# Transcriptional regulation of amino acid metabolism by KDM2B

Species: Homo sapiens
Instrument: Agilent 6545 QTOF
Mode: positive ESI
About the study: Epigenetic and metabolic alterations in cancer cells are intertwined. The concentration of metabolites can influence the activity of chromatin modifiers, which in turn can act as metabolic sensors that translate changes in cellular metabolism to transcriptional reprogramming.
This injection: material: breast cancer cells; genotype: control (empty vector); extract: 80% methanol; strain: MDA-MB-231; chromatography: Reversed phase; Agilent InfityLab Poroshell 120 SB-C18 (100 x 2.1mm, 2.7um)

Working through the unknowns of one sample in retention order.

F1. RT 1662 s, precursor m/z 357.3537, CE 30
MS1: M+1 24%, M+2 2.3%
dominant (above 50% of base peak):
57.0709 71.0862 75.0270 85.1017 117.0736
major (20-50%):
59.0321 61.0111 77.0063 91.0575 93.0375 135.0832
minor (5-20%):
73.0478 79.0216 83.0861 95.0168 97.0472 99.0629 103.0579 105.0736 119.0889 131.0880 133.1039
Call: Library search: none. Formula: undetermined. Low-mass fragments fit 85.1017 C6H13+, 83.0861 C6H11+, 71.0862 C5H11+.

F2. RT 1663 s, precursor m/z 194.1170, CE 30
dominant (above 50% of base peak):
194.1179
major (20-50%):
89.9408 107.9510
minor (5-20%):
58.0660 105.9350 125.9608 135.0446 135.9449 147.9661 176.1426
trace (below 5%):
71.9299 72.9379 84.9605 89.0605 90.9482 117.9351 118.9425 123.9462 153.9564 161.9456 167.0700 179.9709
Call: Best ion formula, uncertain: C11H16NO2+.

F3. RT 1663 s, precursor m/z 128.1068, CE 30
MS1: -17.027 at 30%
dominant (above 50% of base peak):
83.0862 [C6H11+ (CH3NO lost)]
major (20-50%):
55.0552 [C4H7+ (C3H7NO lost)] 82.0657 [C5H8N+ (C2H6O lost)] 99.0079 117.8817 128.1066 [C7H14NO+ (precursor)]
Call: Likely formula C7H13NO ([M+H]+, ion C7H14NO+). Estimated probability 0.82.
Chance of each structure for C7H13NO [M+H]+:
N-Cyclohexylformamide, O=CNC1CCCCC1, p=47%
Cyclohexanecarboxamide, NC(=O)C1CCCCC1, p=32%
N-(2,2-dimethylcyclobutyl)formamide, CC1(C)CCC1NC=O, p=3%
none of these, p=18%
